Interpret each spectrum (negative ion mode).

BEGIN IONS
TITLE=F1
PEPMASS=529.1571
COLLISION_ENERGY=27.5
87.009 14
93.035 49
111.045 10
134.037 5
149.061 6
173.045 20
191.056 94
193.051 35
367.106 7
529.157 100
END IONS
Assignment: Tentatively COc1cc(C=CC(=O)OC2CC(O)(C(=O)O)CC(O)C2O)ccc1OC1OC(CO)C(O)C(O)C1O or a related isomer (C23H30O14, [M-H]-).
Fragment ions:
  87.009 C3H3O3-
  93.035 C6H5O-
  111.045 C6H7O2-
  149.061 C9H9O2-
  173.045 C7H9O5-
  191.056 C7H11O6-
  193.051 C10H9O4-
  529.157 C23H29O14- (precursor)
Candidates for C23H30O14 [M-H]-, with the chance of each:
  COc1cc(C=CC(=O)OC2CC(O)(C(=O)O)CC(O)C2O)ccc1OC1OC(CO)C(O)C(O)C1O 19%
  other 81%

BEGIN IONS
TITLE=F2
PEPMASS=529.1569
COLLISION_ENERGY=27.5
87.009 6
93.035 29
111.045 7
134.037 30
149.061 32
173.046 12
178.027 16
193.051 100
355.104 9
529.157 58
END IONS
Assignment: Tentatively COc1cc(C=CC(=O)OC2CC(O)(C(=O)O)CC(O)C2O)ccc1OC1OC(CO)C(O)C(O)C1O or a related isomer (C23H30O14, [M-H]-).
Fragment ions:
  87.009 C3H3O3-
  93.035 C6H5O-
  111.045 C6H7O2-
  134.037 C8H6O2-•
  149.061 C9H9O2-
  173.046 C7H9O5-
  178.027 C9H6O4-•
  193.051 C10H9O4-
  355.104 C16H19O9-
  529.157 C23H29O14- (precursor)
Candidates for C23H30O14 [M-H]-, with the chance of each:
  COc1cc(C=CC(=O)OC2CC(O)(C(=O)O)CC(O)C2O)ccc1OC1OC(CO)C(O)C(O)C1O 19%
  COc1cc(C=CC(=O)OC2C(O)CC(O)(C(=O)O)CC2O)ccc1OC1OC(CO)C(O)C(O)C1O (in silico) 3%
  other 78%

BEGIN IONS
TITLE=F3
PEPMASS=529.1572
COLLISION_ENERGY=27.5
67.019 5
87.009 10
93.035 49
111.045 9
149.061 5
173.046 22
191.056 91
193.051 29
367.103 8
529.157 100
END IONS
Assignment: Tentatively COc1cc(C=CC(=O)OC2CC(O)(C(=O)O)CC(O)C2O)ccc1OC1OC(CO)C(O)C(O)C1O or a related isomer (C23H30O14, [M-H]-).
Fragment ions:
  67.019 C4H3O-
  87.009 C3H3O3-
  93.035 C6H5O-
  111.045 C6H7O2-
  149.061 C9H9O2-
  173.046 C7H9O5-
  191.056 C7H11O6-
  193.051 C10H9O4-
  367.103 C17H19O9-
  529.157 C23H29O14- (precursor)
Candidates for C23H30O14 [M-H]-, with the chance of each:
  COc1cc(C=CC(=O)OC2CC(O)(C(=O)O)CC(O)C2O)ccc1OC1OC(CO)C(O)C(O)C1O 19%
  other 81%

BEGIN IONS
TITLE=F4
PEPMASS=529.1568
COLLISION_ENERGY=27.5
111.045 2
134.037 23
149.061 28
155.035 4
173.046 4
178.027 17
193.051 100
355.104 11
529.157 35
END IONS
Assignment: Tentatively COc1cc(C=CC(=O)OC2CC(O)(C(=O)O)CC(O)C2O)ccc1OC1OC(CO)C(O)C(O)C1O or a related isomer (C23H30O14, [M-H]-).
Fragment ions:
  134.037 C8H6O2-•
  149.061 C9H9O2-
  173.046 C7H9O5-
  178.027 C9H6O4-•
  193.051 C10H9O4-
  355.104 C16H19O9-
  529.157 C23H29O14- (precursor)
Candidates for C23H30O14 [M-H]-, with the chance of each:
  COc1cc(C=CC(=O)OC2CC(O)(C(=O)O)CC(O)C2O)ccc1OC1OC(CO)C(O)C(O)C1O 19%
  COc1cc(C=CC(=O)OC2C(O)CC(O)(C(=O)O)CC2O)ccc1OC1OC(CO)C(O)C(O)C1O (in silico) 3%
  other 78%

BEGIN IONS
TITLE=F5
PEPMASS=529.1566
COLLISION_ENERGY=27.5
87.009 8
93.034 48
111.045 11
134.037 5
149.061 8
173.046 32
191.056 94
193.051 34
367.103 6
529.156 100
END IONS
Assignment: Tentatively COc1cc(C=CC(=O)OC2CC(O)(C(=O)O)CC(O)C2O)ccc1OC1OC(CO)C(O)C(O)C1O or a related isomer (C23H30O14, [M-H]-).
Fragment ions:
  87.009 C3H3O3-
  93.034 C6H5O-
  111.045 C6H7O2-
  149.061 C9H9O2-
  173.046 C7H9O5-
  191.056 C7H11O6-
  193.051 C10H9O4-
  367.103 C17H19O9-
  529.156 C23H29O14- (precursor)
Candidates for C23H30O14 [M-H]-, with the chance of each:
  COc1cc(C=CC(=O)OC2CC(O)(C(=O)O)CC(O)C2O)ccc1OC1OC(CO)C(O)C(O)C1O 19%
  other 81%

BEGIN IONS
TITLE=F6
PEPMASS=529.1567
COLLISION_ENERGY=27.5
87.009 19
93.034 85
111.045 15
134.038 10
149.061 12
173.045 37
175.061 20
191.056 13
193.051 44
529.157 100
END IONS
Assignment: Tentatively COc1cc(C=CC(=O)OC2CC(O)(C(=O)O)CC(O)C2O)ccc1OC1OC(CO)C(O)C(O)C1O or a related isomer (C23H30O14, [M-H]-).
Fragment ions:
  87.009 C3H3O3-
  93.034 C6H5O-
  111.045 C6H7O2-
  134.038 C8H6O2-•
  149.061 C9H9O2-
  173.045 C7H9O5-
  175.061 C7H11O5-
  191.056 C7H11O6-
  193.051 C10H9O4-
  529.157 C23H29O14- (precursor)
Candidates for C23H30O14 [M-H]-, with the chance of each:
  COc1cc(C=CC(=O)OC2CC(O)(C(=O)O)CC(O)C2O)ccc1OC1OC(CO)C(O)C(O)C1O 19%
  other 81%

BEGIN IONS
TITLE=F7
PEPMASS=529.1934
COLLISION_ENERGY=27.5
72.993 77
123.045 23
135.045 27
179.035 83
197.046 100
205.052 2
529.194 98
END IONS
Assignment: C24H33O13-; most likely C24H34O13 as [M-H]-. No structure assigned.
Fragment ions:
  72.993 C2HO3-
  123.045 C7H7O2-
  135.045 C8H7O2-
  179.035 C9H7O4-
  197.046 C9H9O5-
  529.194 C24H33O13- (precursor)

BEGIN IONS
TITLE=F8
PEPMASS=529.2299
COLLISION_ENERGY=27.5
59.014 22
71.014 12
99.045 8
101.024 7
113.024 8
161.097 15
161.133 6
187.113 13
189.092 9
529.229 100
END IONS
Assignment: C25H37O12-; most likely C25H38O12 as [M-H]-. No structure assigned.
Fragment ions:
  59.014 C2H3O2-
  71.014 C3H3O2-
  99.045 C5H7O2-
  101.024 C4H5O3-
  113.024 C5H5O3-
  161.097 C11H13O-
  161.133 C12H17-
  187.113 C13H15O-
  189.092 C12H13O2-
  529.229 C25H37O12- (precursor)

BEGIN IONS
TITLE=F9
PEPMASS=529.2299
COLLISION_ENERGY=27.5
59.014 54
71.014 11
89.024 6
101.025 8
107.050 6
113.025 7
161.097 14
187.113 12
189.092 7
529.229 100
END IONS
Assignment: C25H37O12-; most likely C25H38O12 as [M-H]-. No structure assigned.
Fragment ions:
  59.014 C2H3O2-
  71.014 C3H3O2-
  89.024 C3H5O3-
  101.025 C4H5O3-
  107.050 C7H7O-
  113.025 C5H5O3-
  161.097 C11H13O-
  187.113 C13H15O-
  189.092 C12H13O2-
  529.229 C25H37O12- (precursor)

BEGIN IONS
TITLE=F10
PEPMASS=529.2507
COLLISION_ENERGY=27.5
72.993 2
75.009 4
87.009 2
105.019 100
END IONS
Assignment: Candidate ion formulas, none certain: C22H41O14- 0.89. Assuming C22H41O14-: main product ions: 105.019 C3H5O4-, 75.009 C2H3O3-.

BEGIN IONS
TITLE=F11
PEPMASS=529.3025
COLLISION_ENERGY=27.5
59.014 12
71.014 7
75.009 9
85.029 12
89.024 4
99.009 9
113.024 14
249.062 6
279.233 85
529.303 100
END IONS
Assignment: Tentatively CCCCCC=CCC=CCCCCCCCC(=O)OCC(O)COC1OC(C(=O)O)C(O)C(O)C1O or a related isomer (C27H46O10, [M-H]-). Likely class: Fatty Acyls.
Fragment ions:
  59.014 C2H3O2-
  71.014 C3H3O2-
  75.009 C2H3O3-
  85.029 C4H5O2-
  89.024 C3H5O3-
  99.009 C4H3O3-
  113.024 C5H5O3-
  249.062 C9H13O8-
  279.233 C18H31O2-
  529.303 C27H45O10- (precursor)
Candidates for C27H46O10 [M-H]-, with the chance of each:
  CCCCCC=CCC=CCCCCCCCC(=O)OCC(O)COC1OC(C(=O)O)C(O)C(O)C1O 37%
  other 63%

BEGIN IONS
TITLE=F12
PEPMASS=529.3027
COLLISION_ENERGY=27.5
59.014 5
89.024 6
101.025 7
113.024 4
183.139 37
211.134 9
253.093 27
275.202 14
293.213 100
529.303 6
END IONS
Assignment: Tentatively the lipid MGMG 18:3;O (C27H46O10, [M-H]-).
Fragment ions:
  59.014 C2H3O2-
  89.024 C3H5O3-
  101.025 C4H5O3-
  183.139 C11H19O2-
  211.134 C12H19O3-
  253.093 C9H17O8-
  275.202 C18H27O2-
  293.213 C18H29O3-
  529.303 C27H45O10- (precursor)

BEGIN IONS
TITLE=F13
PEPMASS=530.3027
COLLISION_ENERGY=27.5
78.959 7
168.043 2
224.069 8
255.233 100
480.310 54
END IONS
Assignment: Probably LPC 16:0, C24H50NO7P, as [M+Cl]-.
Fragment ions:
  255.233 C16H31O2-

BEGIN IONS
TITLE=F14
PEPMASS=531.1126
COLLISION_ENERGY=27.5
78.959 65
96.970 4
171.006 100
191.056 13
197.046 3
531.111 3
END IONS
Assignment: Candidate ion formulas, none certain: C29H25O6P2- 0.29.

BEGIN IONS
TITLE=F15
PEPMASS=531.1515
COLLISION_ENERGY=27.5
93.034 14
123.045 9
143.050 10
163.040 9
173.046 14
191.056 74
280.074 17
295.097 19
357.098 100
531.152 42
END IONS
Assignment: Candidate ion formulas, none certain: C26H27O12- 0.80; C27H31O7S2- 0.13. Top candidate: [M-H]- of C26H28O12. Assuming C26H27O12-: fragment formulas: 357.098 C19H17O7-, 295.097 C18H15O4-, 191.056 C7H11O6-, 173.046 C7H9O5-, 163.040 C9H7O3-, 143.050 C10H7O-, 123.045 C7H7O2-, 93.034 C6H5O-.

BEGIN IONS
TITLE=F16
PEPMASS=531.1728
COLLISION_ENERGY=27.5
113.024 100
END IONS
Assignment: C23H31O14-; most likely C23H32O14 as [M-H]-. No structure assigned.
Fragment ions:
  113.024 C5H5O3-

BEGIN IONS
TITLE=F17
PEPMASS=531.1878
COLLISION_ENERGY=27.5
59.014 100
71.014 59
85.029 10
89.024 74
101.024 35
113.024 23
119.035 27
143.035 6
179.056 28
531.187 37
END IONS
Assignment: Candidate ion formulas, none certain: C27H31O11- 0.89. Top candidate: [M-H]- of C27H32O11. Assuming C27H31O11-: peaks explained: 179.056 C6H11O6-, 143.035 C6H7O4-, 119.035 C4H7O4-, 113.024 C5H5O3-, 101.024 C4H5O3-, 89.024 C3H5O3-, 85.029 C4H5O2-, 71.014 C3H3O2-, 59.014 C2H3O2-.

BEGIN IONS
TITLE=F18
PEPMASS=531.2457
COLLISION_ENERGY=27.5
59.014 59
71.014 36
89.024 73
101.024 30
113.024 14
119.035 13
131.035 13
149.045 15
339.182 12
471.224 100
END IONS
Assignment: Ion formula probably C25H39O12-.
Fragment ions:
  59.014 C2H3O2-
  71.014 C3H3O2-
  89.024 C3H5O3-
  101.024 C4H5O3-
  113.024 C5H5O3-
  119.035 C4H7O4-
  131.035 C5H7O4-
  149.045 C5H9O5-
  339.182 C18H27O6-
  471.224 C23H35O10- (C2H4O2 lost)

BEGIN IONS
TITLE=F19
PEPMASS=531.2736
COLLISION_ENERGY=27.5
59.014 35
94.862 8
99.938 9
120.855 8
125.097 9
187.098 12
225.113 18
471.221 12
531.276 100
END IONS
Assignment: Small ions: 59.014 C2H3O2-. Candidate ion formulas, none certain: C33H39O6- 0.11.

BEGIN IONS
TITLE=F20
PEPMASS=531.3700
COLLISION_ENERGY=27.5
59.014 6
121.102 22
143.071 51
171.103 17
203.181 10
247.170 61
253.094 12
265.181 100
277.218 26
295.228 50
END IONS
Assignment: Ion formula probably C32H51O6-.
Fragment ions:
  59.014 C2H3O2-
  121.102 C9H13-
  143.071 C7H11O3-
  171.103 C9H15O3-
  203.181 C15H23-
  247.170 C16H23O2-
  265.181 C16H25O3-
  277.218 C18H29O2-
  295.228 C18H31O3-

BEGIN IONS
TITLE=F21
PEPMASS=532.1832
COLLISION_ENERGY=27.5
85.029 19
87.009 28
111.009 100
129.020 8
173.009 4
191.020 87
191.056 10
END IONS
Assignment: Candidate ion formulas, none certain: C26H30NO11- 0.81; C27H34NO6S2- 0.15. Top candidate: [M-H]- of C26H31NO11. Assuming C26H30NO11-: fragments: 191.056 C7H11O6-, 191.020 C6H7O7-, 129.020 C5H5O4-, 111.009 C5H3O3-, 87.009 C3H3O3-, 85.029 C4H5O2-.

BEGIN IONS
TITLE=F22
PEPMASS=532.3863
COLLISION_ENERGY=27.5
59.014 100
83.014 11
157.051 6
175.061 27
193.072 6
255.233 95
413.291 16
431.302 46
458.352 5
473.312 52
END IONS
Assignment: Mass differences fit C3H9N to 473.312. Candidate ion formulas, none certain: C28H54NO8- 0.86. Assuming C28H54NO8-: fragments: 473.312 C25H45O8-, 431.302 C23H43O7-, 413.291 C23H41O6-, 255.233 C16H31O2-, 193.072 C7H13O6-, 175.061 C7H11O5-, 157.051 C7H9O4-, 83.014 C4H3O2-, 59.014 C2H3O2-.

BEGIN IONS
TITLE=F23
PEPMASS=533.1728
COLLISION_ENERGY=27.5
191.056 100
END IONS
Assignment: Ion formula probably C19H33O17-.
Fragment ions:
  191.056 C7H11O6-

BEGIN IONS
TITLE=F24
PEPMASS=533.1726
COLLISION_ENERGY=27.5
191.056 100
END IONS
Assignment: Ion formula probably C19H33O17-.
Fragment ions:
  191.056 C7H11O6-

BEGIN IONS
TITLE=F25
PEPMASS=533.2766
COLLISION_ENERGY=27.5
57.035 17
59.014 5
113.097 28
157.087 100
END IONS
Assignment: Candidate ion formulas, none certain: C29H41O9- 0.56. Top candidate: [M-H]- of C29H42O9. Assuming C29H41O9-: main product ions: 157.087 C8H13O3-, 113.097 C7H13O-, 59.014 C2H3O2-, 57.035 C3H5O-.

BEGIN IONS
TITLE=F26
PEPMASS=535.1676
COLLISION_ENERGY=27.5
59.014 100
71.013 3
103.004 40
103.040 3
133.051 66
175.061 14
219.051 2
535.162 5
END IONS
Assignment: Candidate ion formulas, none certain: C22H31O15- 0.83. Assuming C22H31O15-: fragment formulas: 175.061 C7H11O5-, 133.051 C5H9O4-, 103.004 C3H3O4-, 59.014 C2H3O2-.

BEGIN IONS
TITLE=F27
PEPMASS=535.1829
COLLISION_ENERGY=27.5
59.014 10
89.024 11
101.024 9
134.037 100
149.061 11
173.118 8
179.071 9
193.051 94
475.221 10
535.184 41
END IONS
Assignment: C26H31O12-; most likely C26H32O12 as [M-H]-. No structure assigned.
Fragment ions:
  59.014 C2H3O2-
  89.024 C3H5O3-
  101.024 C4H5O3-
  134.037 C8H6O2-•
  149.061 C9H9O2-
  173.118 C9H17O3-
  179.071 C10H11O3-
  193.051 C10H9O4-
  535.184 C26H31O12- (precursor)

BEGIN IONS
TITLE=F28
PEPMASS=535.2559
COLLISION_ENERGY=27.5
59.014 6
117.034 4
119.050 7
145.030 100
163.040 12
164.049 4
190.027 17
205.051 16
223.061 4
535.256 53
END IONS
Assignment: Ion formula probably C28H39O10-.
Fragment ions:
  59.014 C2H3O2-
  117.034 C8H5O-
  119.050 C8H7O-
  145.030 C9H5O2-
  163.040 C9H7O3-
  190.027 C10H6O4-•
  205.051 C11H9O4-
  535.256 C28H39O10- (precursor)

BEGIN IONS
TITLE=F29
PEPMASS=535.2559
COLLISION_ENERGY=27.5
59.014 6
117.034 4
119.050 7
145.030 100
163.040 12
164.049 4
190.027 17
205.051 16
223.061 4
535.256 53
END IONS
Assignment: Ion formula probably C28H39O10-.
Fragment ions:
  59.014 C2H3O2-
  117.034 C8H5O-
  119.050 C8H7O-
  145.030 C9H5O2-
  163.040 C9H7O3-
  190.027 C10H6O4-•
  205.051 C11H9O4-
  535.256 C28H39O10- (precursor)

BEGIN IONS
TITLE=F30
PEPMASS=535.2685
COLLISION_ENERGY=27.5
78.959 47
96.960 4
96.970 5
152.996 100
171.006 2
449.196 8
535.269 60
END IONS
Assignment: C25H44O10P-; most likely C25H45O10P as [M-H]-. No structure assigned.
Fragment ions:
  78.959 O3P-
  96.970 H2O4P-
  152.996 C3H6O5P-
  449.196 C20H34O9P- (C5H10O lost)
  535.269 C25H44O10P- (precursor)

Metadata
Species named by the depositors: Coptis chinensis
Acquired on: Q Exactive
Study: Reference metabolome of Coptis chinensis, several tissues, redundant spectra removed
